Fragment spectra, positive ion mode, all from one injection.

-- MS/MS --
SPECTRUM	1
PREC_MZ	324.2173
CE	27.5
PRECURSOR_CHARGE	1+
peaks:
57.071 | 30 C4H9+; 59.050 | 14 C3H7O+; 89.060 | 16; 97.007 | 25
101.060 | 9 C5H9O2+; 101.097 | 11 C6H13O+; 115.076 | 9 C6H11O2+; 149.024 | 100 C8H5O3+
149.118 | 9 C7H17O3+; 191.071 | 17; 205.087 | 8; 205.900 | 8
209.081 | 26 C11H13O4+; 215.763 | 8
Result: C18H30NO4+; most likely C18H26O4 as [M+NH4]+. No structure assigned. Estimated probability 0.72. RT = 486 s.
Possible structures for C18H26O4 [M+NH4]+ (probability): 0.16 2-O-heptyl 1-O-propyl benzene-1,2-dicarboxylate, CCCCCCCOC(=O)c1ccccc1C(=O)OCCC | 0.06 CCCOC(=O)c1ccccc1C(=O)OC(C(C)C)C(C)C | 0.05 4-O-heptyl 1-O-propyl benzene-1,4-dicarboxylate, CCCCCCCOC(=O)c1ccc(C(=O)OCCC)cc1 | 0.03 3-O-heptyl 1-O-propyl benzene-1,3-dicarboxylate, CCCCCCCOC(=O)c1cccc(C(=O)OCCC)c1 | 0.70 other

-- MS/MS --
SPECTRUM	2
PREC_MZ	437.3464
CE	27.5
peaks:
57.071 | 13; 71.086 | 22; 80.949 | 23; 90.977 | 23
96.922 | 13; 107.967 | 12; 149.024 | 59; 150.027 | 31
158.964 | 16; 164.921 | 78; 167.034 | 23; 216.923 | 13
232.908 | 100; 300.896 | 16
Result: Ion formula C26H46NO4+; adduct and structure open. What was isolated is the M+1 isotope of that ion. RT = 486 s

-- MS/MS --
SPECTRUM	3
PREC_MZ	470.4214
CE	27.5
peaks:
57.071 | 12 C4H9+; 66.009 | 17; 66.011 | 100 C4H2O+•; 71.086 | 40 C5H11+
80.949 | 42; 85.102 | 22 C6H13+; 90.977 | 24; 97.007 | 28
102.128 | 18; 155.071 | 34 C8H11O3+; 197.118 | 12 C11H17O3+; 216.923 | 16
329.173 | 16; 330.176 | 16
Result: Tentative composition C28H56NO4+. Estimated probability 0.70. The spectrum may be mixed. RT = 486 s

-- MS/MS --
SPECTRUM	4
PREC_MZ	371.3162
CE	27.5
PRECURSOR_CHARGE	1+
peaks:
57.071 | 21 C4H9+; 71.086 | 34 C5H11+; 82.946 | 7; 91.058 | 13
97.007 | 12; 101.060 | 35 C5H9O2+; 111.045 | 25 C6H7O2+; 129.055 | 100 C6H9O3+
147.066 | 93 C6H11O4+; 166.917 | 7; 171.102 | 28 C9H15O3+; 189.113 | 8 C9H17O4+
231.160 | 7 C12H23O4+; 285.010 | 12
Result: Tentatively Di(2-ethylhexyl) adipate, CCCCC(CC)COC(=O)CCCCC(=O)OCC(CC)CCCC (C22H42O4, [M+H]+). Likely class: Fatty Acyls. Estimated probability 0.67. RT = 486 s.
Possible structures for C22H42O4 [M+H]+ (probability): 0.67 Di(2-ethylhexyl) adipate, CCCCC(CC)COC(=O)CCCCC(=O)OCC(CC)CCCC | 0.08 Dioctyl adipate, CCCCCCCCOC(=O)CCCCC(=O)OCCCCCCCC | 0.25 other

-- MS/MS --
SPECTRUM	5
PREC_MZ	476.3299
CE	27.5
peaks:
57.071 | 13 C4H9+; 71.086 | 9 C5H11+; 85.102 | 6 C6H13+; 89.060 | 9
97.008 | 16; 128.954 | 7; 164.921 | 6; 222.881 | 6
241.780 | 5; 291.115 | 12 C16H20O3P+; 347.178 | 100 C20H28O3P+; 403.241 | 29 C24H36O3P+ (C4H11N lost)
407.235 | 24; 463.298 | 9
Result: Tentatively bis(2,4-ditert-butylphenyl) hydrogen phosphite, CC(C)(C)c1ccc(OP(O)Oc2ccc(C(C)(C)C)cc2C(C)(C)C)c(C(C)(C)C)c1 (C28H43O3P, [M+NH4]+). Estimated probability 0.54. RT = 487 s.
Possible structures for C28H43O3P [M+NH4]+ (probability): 0.54 bis(2,4-ditert-butylphenyl) hydrogen phosphite, CC(C)(C)c1ccc(OP(O)Oc2ccc(C(C)(C)C)cc2C(C)(C)C)c(C(C)(C)C)c1 | 0.46 other

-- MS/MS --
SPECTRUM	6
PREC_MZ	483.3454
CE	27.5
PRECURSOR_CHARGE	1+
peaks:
89.060 | 3; 97.008 | 1; 133.086 | 3; 134.090 | 1
164.921 | 1; 171.006 | 1; 177.113 | 1; 225.849 | 1
283.176 | 1; 284.179 | 1; 329.173 | 4 C18H26NaO4+; 343.189 | 1 C19H28NaO4+
391.289 | 1; 483.346 | 100 C29H48NaO4+ (precursor)
Result: Tentative composition C29H48NaO4+. Likely class: Benzene and substituted derivatives. Estimated probability 0.72. RT = 487 s.
Possible structures for C29H48O4 [M+Na]+ (probability): 0.12 CCCCCCCCCCCOC(=O)c1ccc(C(=O)OCCCCCCCCCC)cc1 (in silico) | 0.04 1-O-decyl 2-O-undecyl benzene-1,2-dicarboxylate, CCCCCCCCCCCOC(=O)c1ccccc1C(=O)OCCCCCCCCCC | 0.84 other

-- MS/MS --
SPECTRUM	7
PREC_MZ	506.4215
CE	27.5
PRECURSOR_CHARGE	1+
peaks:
57.071 | 69 C4H9+; 71.086 | 100 C5H11+; 80.949 | 10; 85.102 | 98 C6H13+
89.061 | 6; 90.977 | 9; 97.005 | 8; 97.009 | 9
99.117 | 11 C7H15+; 149.024 | 45 C8H5O3+; 167.034 | 9 C8H7O4+; 209.081 | 6 C11H13O4+
234.904 | 6; 461.305 | 7
Result: C31H56NO4+; most likely C31H52O4 as [M+NH4]+. No structure assigned. Estimated probability 0.72. RT = 488 s

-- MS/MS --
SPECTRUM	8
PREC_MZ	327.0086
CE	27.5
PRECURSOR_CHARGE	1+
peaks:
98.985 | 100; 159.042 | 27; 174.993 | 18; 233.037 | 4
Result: Tentative composition C9H19Cl3O4P+. RT = 488 s

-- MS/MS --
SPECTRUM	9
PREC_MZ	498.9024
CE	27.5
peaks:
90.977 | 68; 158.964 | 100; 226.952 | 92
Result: Probably not a sample metabolite as such: salt cluster ion, C7H3O10F6Na6+. Estimated probability 0.96. RT = 488 s

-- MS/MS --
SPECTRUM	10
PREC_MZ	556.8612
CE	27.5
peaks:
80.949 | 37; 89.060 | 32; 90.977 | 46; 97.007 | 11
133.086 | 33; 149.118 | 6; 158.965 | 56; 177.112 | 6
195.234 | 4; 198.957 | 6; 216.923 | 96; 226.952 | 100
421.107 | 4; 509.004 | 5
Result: Likely inorganic or metal-containing ion. Estimated probability 0.80. RT = 489 s

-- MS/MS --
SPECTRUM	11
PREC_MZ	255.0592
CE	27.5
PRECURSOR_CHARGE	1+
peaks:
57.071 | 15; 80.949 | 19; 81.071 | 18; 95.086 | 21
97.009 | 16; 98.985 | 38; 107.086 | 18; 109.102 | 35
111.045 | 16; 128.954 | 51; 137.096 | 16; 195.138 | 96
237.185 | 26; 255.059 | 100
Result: Unassigned. The spectrum may be mixed. RT = 489 s

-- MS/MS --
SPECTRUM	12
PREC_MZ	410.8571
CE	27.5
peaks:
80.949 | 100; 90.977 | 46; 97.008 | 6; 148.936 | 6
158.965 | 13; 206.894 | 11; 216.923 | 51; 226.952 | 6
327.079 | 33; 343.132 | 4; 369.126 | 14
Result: Probably not a sample metabolite as such: salt cluster ion, C4H4O8Cl2Na7+. Estimated probability 0.89. RT = 490 s

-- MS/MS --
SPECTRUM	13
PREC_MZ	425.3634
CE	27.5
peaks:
57.071 | 44 C4H9+; 71.086 | 100 C5H11+; 81.071 | 19 C6H9+; 85.102 | 52 C6H13+
90.977 | 13; 97.008 | 11; 109.065 | 17 C7H9O+; 127.076 | 29 C7H11O2+
133.086 | 13; 155.071 | 75 C8H11O3+; 173.081 | 8 C8H13O4+; 197.118 | 18 C11H17O3+
215.128 | 15 C11H19O4+; 365.194 | 8
Result: Likely DINCH, CC(C)CCCCCCOC(=O)C1CCCCC1C(=O)OCCCCCCC(C)C (C26H48O4, [M+H]+). Estimated probability 0.81. RT = 491 s.
Possible structures for C26H48O4 [M+H]+ (probability): 0.81 DINCH, CC(C)CCCCCCOC(=O)C1CCCCC1C(=O)OCCCCCCC(C)C | 0.19 other

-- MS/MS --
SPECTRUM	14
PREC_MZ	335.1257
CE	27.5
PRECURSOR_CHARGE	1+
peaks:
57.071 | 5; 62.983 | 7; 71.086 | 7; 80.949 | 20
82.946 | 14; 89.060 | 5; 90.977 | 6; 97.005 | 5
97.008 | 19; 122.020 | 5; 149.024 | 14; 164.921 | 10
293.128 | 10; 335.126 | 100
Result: Probably not a sample metabolite as such: calcium adduct ion, CaC12H25NO7+. Estimated probability 0.55. RT = 491 s

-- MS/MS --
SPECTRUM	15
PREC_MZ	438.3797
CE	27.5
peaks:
80.949 | 17; 89.060 | 95; 90.977 | 13; 97.007 | 23
98.919 | 9; 107.071 | 9 C4H11O3+; 107.967 | 10; 133.086 | 100
149.024 | 8; 149.118 | 13 C7H17O3+; 151.097 | 10 C6H15O4+; 164.921 | 9
177.113 | 13; 239.149 | 55 C10H23O6+
Result: C23H52NO6+; most likely C23H48O6 as [M+NH4]+. No structure assigned. Estimated probability 0.90. RT = 491 s.
Possible structures for C23H48O6 [M+NH4]+ (probability): 0.30 2-[2-[2-[2-(2-tridecoxyethoxy)ethoxy]ethoxy]ethoxy]ethanol, CCCCCCCCCCCCCOCCOCCOCCOCCOCCO | 0.07 CCCCCCCCCCCC(C)OCCOCCOCCOCCOCCO (in silico) | 0.63 other

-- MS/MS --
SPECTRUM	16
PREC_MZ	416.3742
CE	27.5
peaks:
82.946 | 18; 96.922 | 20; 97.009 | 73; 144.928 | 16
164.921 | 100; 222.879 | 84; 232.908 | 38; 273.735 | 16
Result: Tentative composition C24H50NO4+. This scan alone may not settle the call. Some main peaks are unassigned, so the spectrum may be mixed. RT = 491 s

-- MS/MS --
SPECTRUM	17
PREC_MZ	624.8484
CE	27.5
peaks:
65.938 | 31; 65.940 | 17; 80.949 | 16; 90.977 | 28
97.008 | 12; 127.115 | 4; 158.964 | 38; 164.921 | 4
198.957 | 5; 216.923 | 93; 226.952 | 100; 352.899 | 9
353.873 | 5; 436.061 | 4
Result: Likely inorganic or metal-containing ion. Estimated probability 0.80. RT = 492 s

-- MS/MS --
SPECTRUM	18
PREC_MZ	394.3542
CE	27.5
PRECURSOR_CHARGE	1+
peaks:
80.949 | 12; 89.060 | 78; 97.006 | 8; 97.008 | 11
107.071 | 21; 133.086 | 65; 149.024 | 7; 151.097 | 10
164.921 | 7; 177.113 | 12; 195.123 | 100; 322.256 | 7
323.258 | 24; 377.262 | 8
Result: Small ions: 151.097 C6H15O4+, 133.086 C6H13O3+, 107.071 C4H11O3+, 89.060 C4H9O2+. RT = 492 s

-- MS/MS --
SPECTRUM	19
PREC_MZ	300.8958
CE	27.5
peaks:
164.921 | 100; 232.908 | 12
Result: Likely inorganic or metal-containing ion. Estimated probability 0.80. The spectrum may be mixed. RT = 492 s

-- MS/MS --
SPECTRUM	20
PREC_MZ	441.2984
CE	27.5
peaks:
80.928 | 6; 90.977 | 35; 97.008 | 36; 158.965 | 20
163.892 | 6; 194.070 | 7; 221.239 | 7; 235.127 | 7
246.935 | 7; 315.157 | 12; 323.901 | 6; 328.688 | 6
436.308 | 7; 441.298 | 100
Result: Ion formula C26H42NaO4+; adduct and structure open. RT = 492 s

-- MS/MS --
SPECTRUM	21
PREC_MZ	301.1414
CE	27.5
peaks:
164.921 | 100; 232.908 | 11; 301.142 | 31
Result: Ion formula C16H22NaO4+; adduct and structure open. Another ion of the same compound would help confirm this. Some main peaks are unassigned, so the spectrum may be mixed. RT = 493 s

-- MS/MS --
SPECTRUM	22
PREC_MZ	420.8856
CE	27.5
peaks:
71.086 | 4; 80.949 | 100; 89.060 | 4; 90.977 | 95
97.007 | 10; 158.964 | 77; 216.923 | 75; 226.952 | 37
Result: Likely inorganic or metal-containing ion. Estimated probability 0.80. RT = 493 s

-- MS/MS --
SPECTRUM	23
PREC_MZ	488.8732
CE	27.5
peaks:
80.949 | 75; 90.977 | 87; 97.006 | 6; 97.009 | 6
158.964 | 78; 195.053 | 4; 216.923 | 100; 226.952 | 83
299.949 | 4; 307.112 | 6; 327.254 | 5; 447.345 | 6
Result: Likely inorganic or metal-containing ion. Estimated probability 0.80. RT = 494 s

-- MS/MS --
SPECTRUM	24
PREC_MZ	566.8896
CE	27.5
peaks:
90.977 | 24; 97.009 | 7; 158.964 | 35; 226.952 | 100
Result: Likely inorganic or metal-containing ion. Estimated probability 0.80. RT = 494 s

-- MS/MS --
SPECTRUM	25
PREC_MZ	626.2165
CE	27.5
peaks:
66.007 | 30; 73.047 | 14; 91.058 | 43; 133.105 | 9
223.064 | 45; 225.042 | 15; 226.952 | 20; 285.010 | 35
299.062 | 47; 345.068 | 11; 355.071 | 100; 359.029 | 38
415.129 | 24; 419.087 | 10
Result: Likely siloxane background ion. Estimated probability 0.95. RT = 494 s

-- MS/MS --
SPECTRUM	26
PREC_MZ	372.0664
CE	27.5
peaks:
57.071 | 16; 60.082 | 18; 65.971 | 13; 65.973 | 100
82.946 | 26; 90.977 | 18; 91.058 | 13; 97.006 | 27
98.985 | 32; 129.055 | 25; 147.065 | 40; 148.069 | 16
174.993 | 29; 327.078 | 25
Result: Small ions: 129.055 C6H9O3+. The spectrum may be mixed. RT = 494 s

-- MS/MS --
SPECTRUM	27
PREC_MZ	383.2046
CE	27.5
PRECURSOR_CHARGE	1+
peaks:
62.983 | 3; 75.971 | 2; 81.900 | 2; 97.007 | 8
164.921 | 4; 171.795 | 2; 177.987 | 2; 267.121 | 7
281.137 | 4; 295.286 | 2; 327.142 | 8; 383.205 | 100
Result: Ion formula C18H32NaO7+; adduct and structure open. This scan alone may not settle the call. RT = 495 s

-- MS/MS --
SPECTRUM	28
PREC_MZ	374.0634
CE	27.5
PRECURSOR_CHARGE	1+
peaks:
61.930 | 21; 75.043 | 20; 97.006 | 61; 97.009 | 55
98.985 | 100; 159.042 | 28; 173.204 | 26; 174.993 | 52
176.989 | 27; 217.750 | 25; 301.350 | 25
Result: Likely inorganic or metal-containing ion. This scan alone may not settle the call. Estimated probability 0.78. RT = 495 s

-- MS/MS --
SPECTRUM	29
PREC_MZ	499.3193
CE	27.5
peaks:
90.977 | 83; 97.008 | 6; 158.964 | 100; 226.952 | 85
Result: Ion formula C29H48KO4+; adduct and structure open. Another ion of the same compound would help confirm this. Some main peaks are unassigned, so the spectrum may be mixed. The spectrum may be mixed. RT = 495 s

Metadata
Source: Homo sapiens
MS platform: Thermo Q Exactive Orbitrap
Treatment: adipogenic differentiation cocktail
Method: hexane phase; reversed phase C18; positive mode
Time: day 6
Strain: TERT-hWA
Extract: hexane phase
Material: Adipocyte spheroids
Project: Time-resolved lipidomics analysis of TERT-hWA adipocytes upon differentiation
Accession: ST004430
